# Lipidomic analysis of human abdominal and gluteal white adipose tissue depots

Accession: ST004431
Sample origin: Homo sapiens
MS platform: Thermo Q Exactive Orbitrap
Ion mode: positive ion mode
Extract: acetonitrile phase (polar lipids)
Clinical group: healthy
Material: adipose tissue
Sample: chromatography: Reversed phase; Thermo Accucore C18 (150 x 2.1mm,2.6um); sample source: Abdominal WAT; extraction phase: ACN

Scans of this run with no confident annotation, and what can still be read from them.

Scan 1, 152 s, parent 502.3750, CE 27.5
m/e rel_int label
57.071 256 C4H9+
71.086 509 C5H11+
85.102 311 C6H13+
89.060 999
121.065 439 C8H9O+
133.086 823
165.091 487 C10H13O2+
177.113 175
247.206 303 C17H27O+
291.232 385
Assignment: [M+NH4]+ of C27H48O7; a weak lead is CCCCCCCCCc1ccc(OCCOCCOCCOCCOCCOCCO)cc1 or something close to it.
Candidates for C27H48O7 [M+NH4]+, with the chance of each: CCCCCCC(C)(C)c1ccc(OCCOCCOCCOCCOCCOCCO)cc1 0.21 | CCCCCCCCCc1ccc(OCCOCCOCCOCCOCCOCCO)cc1 0.14 | not listed 0.65

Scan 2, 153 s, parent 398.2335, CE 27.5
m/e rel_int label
57.071 17
85.102 53 C6H13+
149.024 999 C8H5O3+
161.096 17
167.034 51 C8H7O4+
179.107 20
191.071 183 C11H11O3+
209.081 223 C11H13O4+ (C13H19N lost)
296.129 112 C18H18NO3+ (C6H14O lost)
398.233 145 C24H32NO4+ (precursor)
Assignment: [M+H]+ of C24H31NO4; best candidate, uncertain: Diethylamino hydroxybenzoyl hexyl benzoate, CCCCCCOC(=O)c1ccccc1C(=O)c1ccc(N(CC)CC)cc1O.
Candidates for C24H31NO4 [M+H]+, with the chance of each: Diethylamino hydroxybenzoyl hexyl benzoate, CCCCCCOC(=O)c1ccccc1C(=O)c1ccc(N(CC)CC)cc1O 0.62 | hexyl 2-[3-(diethylamino)-2-hydroxybenzoyl]benzoate, CCCCCCOC(=O)c1ccccc1C(=O)c1cccc(N(CC)CC)c1O 0.04 | not listed 0.34

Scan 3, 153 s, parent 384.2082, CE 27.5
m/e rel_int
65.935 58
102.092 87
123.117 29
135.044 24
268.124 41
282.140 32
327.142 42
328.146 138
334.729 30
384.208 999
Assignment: The ion is C18H32NaO7+. The selected precursor is its M+1 isotope peak.

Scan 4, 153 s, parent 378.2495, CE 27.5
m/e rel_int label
57.071 62 C4H9+ (piece *CCCC)
96.964 100
129.019 816 C5H5O4+
157.014 65 C6H5O5+
164.921 53
180.079 54
185.081 999 C9H13O4+ (C9H23NO3 lost)
203.092 41 C9H15O5+ (C9H21NO2 lost)
245.139 138 C12H21O5+ (piece *C(O)(CC(=O)OCCCC)C(=O)OCCCC)
259.155 34
Assignment: [M+NH4]+ of C18H32O7, probably Tributyl citrate, CCCCOC(=O)CC(O)(CC(=O)OCCCC)C(=O)OCCCC. Likely class: Carboxylic acids and derivatives.
Candidates for C18H32O7 [M+NH4]+, with the chance of each: Tributyl citrate, CCCCOC(=O)CC(O)(CC(=O)OCCCC)C(=O)OCCCC 0.72 | tris(2-methylpropyl) 2-hydroxypropane-1,2,3-tricarboxylate, CC(C)COC(=O)CC(O)(CC(=O)OCC(C)C)C(=O)OCC(C)C 0.05 | dibutyl 2-(1-butylperoxyethenyl)-2-hydroxybutanedioate, C=C(OOCCCC)C(O)(CC(=O)OCCCC)C(=O)OCCCC 0.03 | not listed 0.20

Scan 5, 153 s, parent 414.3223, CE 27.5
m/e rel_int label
57.071 269 C4H9+
71.086 759 C5H11+
85.102 519 C6H13+
89.060 768
121.065 914 C8H9O+
133.086 637
149.118 142 C7H17O3+
165.091 999 C10H13O2+
209.118 262 C12H17O3+
271.155 899 C14H23O5+ (C9H21N lost)
Assignment: C23H44NO5+; most likely C23H40O5 as [M+NH4]+. No structure assigned.
Candidates for C23H40O5 [M+NH4]+, with the chance of each: CCCCCCC(C)(C)c1ccc(OCCOCCOCCOCCO)cc1 0.30 | not listed 0.70

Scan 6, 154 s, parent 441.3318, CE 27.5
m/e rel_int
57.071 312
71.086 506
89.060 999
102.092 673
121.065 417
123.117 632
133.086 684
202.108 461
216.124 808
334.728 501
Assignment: Low-mass fragments fit 133.086 C6H13O3+, 123.117 C9H15+, 121.065 C8H9O+, 102.092 C5H12NO+, 89.060 C4H9O2+. Candidate ion formulas, none certain: C24H45N2O5+ 0.19. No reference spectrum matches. The spectrum may be mixed.

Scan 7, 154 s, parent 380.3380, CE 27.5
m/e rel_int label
57.071 220 C4H9+
71.086 196 C5H11+
89.060 903
90.977 268
107.071 188 C4H11O3+
107.967 369
133.086 760
149.117 186 C7H17O3+
164.921 764
195.123 999 C8H19O5+ (C12H27N lost)
Assignment: [M+NH4]+ of C20H42O5; a weak lead is 3,6,9,12-Tetraoxatetracosan-1-ol, CCCCCCCCCCCCOCCOCCOCCOCCO or something close to it. Likely class: Organooxygen compounds.
Candidates for C20H42O5 [M+NH4]+, with the chance of each: 3,6,9,12-Tetraoxatetracosan-1-ol, CCCCCCCCCCCCOCCOCCOCCOCCO 0.58 | 2-[2-[2-(2-dodecan-2-yloxyethoxy)ethoxy]ethoxy]ethanol, CCCCCCCCCCC(C)OCCOCCOCCOCCO 0.15 | not listed 0.27

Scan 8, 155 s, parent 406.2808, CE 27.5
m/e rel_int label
57.071 40
80.949 56
96.964 71
129.019 678 C5H5O4+
157.014 62 C6H5O5+
164.921 73
185.081 999 C9H13O4+
212.119 123
245.139 142 C12H21O5+ (C8H19NO2 lost)
259.154 100 C13H23O5+ (C7H17NO2 lost)
Assignment: [M+NH4]+ of C20H36O7; a weak lead is CCCCCCOC(=O)C(O)(CC(=O)OCCCC)CC(=O)OCCCC or something close to it.
Candidates for C20H36O7 [M+NH4]+, with the chance of each: CCCCCCOC(=O)C(O)(CC(=O)OCCCC)CC(=O)OCCCC 0.41 | CCCCCCOC(=O)CC(O)(CC(=O)OCCCC)C(=O)OCCCC (in silico) 0.07 | not listed 0.52

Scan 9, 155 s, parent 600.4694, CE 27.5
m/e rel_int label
69.071 40
87.045 60 C4H7O2+
87.081 39
89.060 999 C4H9O2+
96.964 51
107.071 88 C4H11O3+
133.086 911 C6H13O3+
149.118 171 C7H17O3+
177.112 215 C8H17O4+
313.274 41 C19H37O3+
Assignment: Likely Polidocanol, CCCCCCCCCCCCOCCOCCOCCOCCOCCOCCOCCOCCOCCO or a close isomer (C30H62O10, [M+NH4]+). Likely class: Organooxygen compounds.
Candidates for C30H62O10 [M+NH4]+, with the chance of each: Polidocanol, CCCCCCCCCCCCOCCOCCOCCOCCOCCOCCOCCOCCOCCO 0.85 | not listed 0.15

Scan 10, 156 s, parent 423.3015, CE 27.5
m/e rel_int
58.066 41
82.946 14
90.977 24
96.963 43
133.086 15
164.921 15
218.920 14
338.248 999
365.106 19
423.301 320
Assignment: Candidate ion formulas, none certain: C27H39N2O2+ 0.59. The first would be C27H38N2O2 as [M+H]+. If C27H39N2O2+: main product ions: 338.248 C23H32NO+, 58.066 C3H8N+. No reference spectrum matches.

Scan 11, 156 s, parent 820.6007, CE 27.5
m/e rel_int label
57.071 391 C4H9+
65.947 334
71.086 380 C5H11+
85.102 184 C6H13+
87.045 191 C4H7O2+
89.060 999 C4H9O2+
117.091 130 C6H13O2+
133.086 568 C6H13O3+
149.118 264 C7H17O3+
177.113 159 C8H17O4+
Assignment: C40H86NO15+; most likely C40H82O15 as [M+NH4]+. No structure assigned.
Candidates for C40H82O15 [M+NH4]+, with the chance of each: CCCCCCCCCCCCOCCOCCOCCOCCOCCOCCOCCOCCOCCOCCOCCOCCOCCOCCO 0.30 | not listed 0.70

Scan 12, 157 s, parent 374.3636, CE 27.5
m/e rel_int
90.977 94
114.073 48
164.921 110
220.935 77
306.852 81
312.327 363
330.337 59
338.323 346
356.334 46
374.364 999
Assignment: [M+H]+ of C22H47NO3; a weak lead is 2-[hexadecyl-[2-(2-hydroxyethoxy)ethyl]amino]ethanol, CCCCCCCCCCCCCCCCN(CCO)CCOCCO or something close to it.

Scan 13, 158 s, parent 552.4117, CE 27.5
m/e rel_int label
83.086 139 C6H11+
89.060 465 C4H9O2+
107.086 177 C8H11+
109.102 146 C8H13+
121.102 216 C9H13+
133.086 556 C6H13O3+
135.117 999 C10H15+
191.180 237 C14H23+
195.123 162 C8H19O5+
239.149 182 C10H23O6+
Assignment: Tentative composition C28H58NO9+.

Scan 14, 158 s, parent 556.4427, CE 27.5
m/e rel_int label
69.071 36
87.045 54 C4H7O2+
87.081 52 C5H11O+
89.060 999 C4H9O2+
107.071 87 C4H11O3+
121.123 33
133.086 928 C6H13O3+
149.117 170 C7H17O3+
177.113 205 C8H17O4+
371.228 61 C16H35O9+ (C12H27N lost)
Assignment: Likely Octaethylene glycol monododecyl ether, CCCCCCCCCCCCOCCOCCOCCOCCOCCOCCOCCOCCO or a close isomer (C28H58O9, [M+NH4]+). Likely class: Organooxygen compounds.
Candidates for C28H58O9 [M+NH4]+, with the chance of each: Octaethylene glycol monododecyl ether, CCCCCCCCCCCCOCCOCCOCCOCCOCCOCCOCCOCCO 0.70 | not listed 0.30

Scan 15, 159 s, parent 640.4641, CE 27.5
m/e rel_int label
83.086 129 C6H11+
89.060 563 C4H9O2+
96.964 153
107.086 139 C8H11+
121.102 224 C9H13+
133.086 542 C6H13O3+
135.117 999 C10H15+
177.112 137 C8H17O4+
191.180 205 C14H23+
216.124 175 C10H18NO4+
Assignment: Tentative composition C32H66NO11+. The call may need more than this one scan.

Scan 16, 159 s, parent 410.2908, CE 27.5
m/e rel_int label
57.071 605 C4H9+
80.949 110
96.962 119
96.966 138
151.112 102 C10H15O+
161.096 292 C11H13O+
163.112 999 C11H15O+
179.107 406 C11H15O2+
180.115 172 C11H16O2+•
219.175 789 C15H23O+ (C8H17NO4 lost)
Assignment: Tentative composition C23H40NO5+.

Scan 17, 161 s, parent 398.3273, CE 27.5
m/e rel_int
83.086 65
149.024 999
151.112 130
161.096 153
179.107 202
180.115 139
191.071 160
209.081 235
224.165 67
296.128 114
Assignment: Tentative composition C23H44NO4+. This scan alone may not settle the call.

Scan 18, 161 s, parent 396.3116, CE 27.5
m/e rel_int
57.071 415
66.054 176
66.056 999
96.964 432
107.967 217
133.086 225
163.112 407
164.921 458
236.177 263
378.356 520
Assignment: Tentative composition C23H42NO4+.

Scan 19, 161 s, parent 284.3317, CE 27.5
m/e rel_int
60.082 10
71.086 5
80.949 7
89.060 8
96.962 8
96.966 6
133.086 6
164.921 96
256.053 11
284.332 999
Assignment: Tentative composition C19H42N+.

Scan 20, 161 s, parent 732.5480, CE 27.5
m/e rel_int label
57.071 324 C4H9+
71.086 341 C5H11+
73.066 140 C4H9O+
85.102 233 C6H13+
87.045 154 C4H7O2+
89.060 999 C4H9O2+
117.091 111 C6H13O2+
133.086 652 C6H13O3+
149.118 233 C7H17O3+
177.113 137 C8H17O4+
Assignment: C36H78NO13+; most likely C36H74O13 as [M+NH4]+. No structure assigned.
Candidates for C36H74O13 [M+NH4]+, with the chance of each: CCCCCCCCCCCCOCCOCCOCCOCCOCCOCCOCCOCCOCCOCCOCCOCCO 0.46 | not listed 0.54

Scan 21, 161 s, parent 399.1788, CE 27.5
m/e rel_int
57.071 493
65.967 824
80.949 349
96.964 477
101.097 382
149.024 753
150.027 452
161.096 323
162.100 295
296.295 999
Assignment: The ion is C18H32KO7+. This ion alone may not settle the call. The spectrum may be mixed.

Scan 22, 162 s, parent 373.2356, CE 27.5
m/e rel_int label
90.977 302
96.963 543
164.921 171
201.089 214 C11H14NaO2+ (C10H20O2 lost)
217.084 384 C11H14NaO3+ (C10H20O lost)
243.136 322 C14H20NaO2+ (C7H14O2 lost)
271.131 276 C15H20NaO3+ (C6H14O lost)
317.172 197
337.327 280
373.236 999 C21H34NaO4+ (precursor)
Assignment: Tentative composition C21H34NaO4+. This scan alone may not settle the call.

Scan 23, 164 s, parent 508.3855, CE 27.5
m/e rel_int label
83.086 149 C6H11+
89.060 525 C4H9O2+
95.086 183 C7H11+
121.102 231 C9H13+
133.086 526 C6H13O3+
135.117 999 C10H15+
191.180 229 C14H23+
195.123 245 C8H19O5+
239.149 150 C10H23O6+
283.176 169 C12H27O7+
Assignment: C26H54NO8+; most likely C26H50O8 as [M+NH4]+. No structure assigned.

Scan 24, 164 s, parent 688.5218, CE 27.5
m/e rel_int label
57.071 282 C4H9+
71.086 256 C5H11+
73.066 88 C4H9O+
85.102 224 C6H13+
87.045 109 C4H7O2+
89.060 999 C4H9O2+
117.091 87 C6H13O2+
133.086 614 C6H13O3+
149.118 212 C7H17O3+
177.112 122 C8H17O4+
Assignment: [M+NH4]+ of C34H70O12; a weak lead is CCCCCCCCCCCCOCCOCCOCCOCCOCCOCCOCCOCCOCCOCCOCCO or something close to it.
Candidates for C34H70O12 [M+NH4]+, with the chance of each: CCCCCCCCCCCCOCCOCCOCCOCCOCCOCCOCCOCCOCCOCCOCCO 0.56 | not listed 0.44

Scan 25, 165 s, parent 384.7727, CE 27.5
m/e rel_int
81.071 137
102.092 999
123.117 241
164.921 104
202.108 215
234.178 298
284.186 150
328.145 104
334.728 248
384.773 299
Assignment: Low-mass fragments fit 123.117 C9H15+, 102.092 C5H12NO+. No formula scored well. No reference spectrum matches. The spectrum may be mixed.

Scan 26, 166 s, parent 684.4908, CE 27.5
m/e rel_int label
83.086 132 C6H11+
89.060 567 C4H9O2+
107.086 224 C8H11+
121.102 261 C9H13+
133.086 604 C6H13O3+
135.117 999 C10H15+
149.133 112 C11H17+
177.113 144 C8H17O4+
191.180 188 C14H23+
239.149 107 C10H23O6+
Assignment: C34H70NO12+; most likely C34H66O12 as [M+NH4]+. No structure assigned.
Candidates for C34H66O12 [M+NH4]+, with the chance of each: CC(C)CC(C)(C#CC(C)(CC(C)C)OCCOCCOCCOCCOCCO)OCCOCCOCCOCCOCCO 0.35 | not listed 0.65

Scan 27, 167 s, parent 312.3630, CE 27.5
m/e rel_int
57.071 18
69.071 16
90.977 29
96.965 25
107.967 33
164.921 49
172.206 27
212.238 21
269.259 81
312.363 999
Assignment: Tentative composition C21H46N+. The call may need more than this one scan.

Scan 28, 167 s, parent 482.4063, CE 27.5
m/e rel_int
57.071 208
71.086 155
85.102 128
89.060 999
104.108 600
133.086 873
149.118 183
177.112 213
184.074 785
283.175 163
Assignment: Low-mass fragments fit 149.118 C7H17O3+, 133.086 C6H13O3+, 104.108 C5H14NO+, 89.060 C4H9O2+, 85.102 C6H13+. No formula scored well. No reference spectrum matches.

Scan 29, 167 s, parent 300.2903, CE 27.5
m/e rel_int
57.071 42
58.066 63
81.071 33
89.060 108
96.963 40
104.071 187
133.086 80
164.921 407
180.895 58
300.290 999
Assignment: The ion is C18H38NO2+.

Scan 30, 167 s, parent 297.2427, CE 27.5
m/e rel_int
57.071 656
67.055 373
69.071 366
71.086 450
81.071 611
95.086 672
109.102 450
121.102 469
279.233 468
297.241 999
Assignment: Mass differences fit H2O to 279.233. Low-mass fragments fit 121.102 C9H13+, 109.102 C8H13+, 95.086 C7H11+. No formula scored well. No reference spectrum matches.
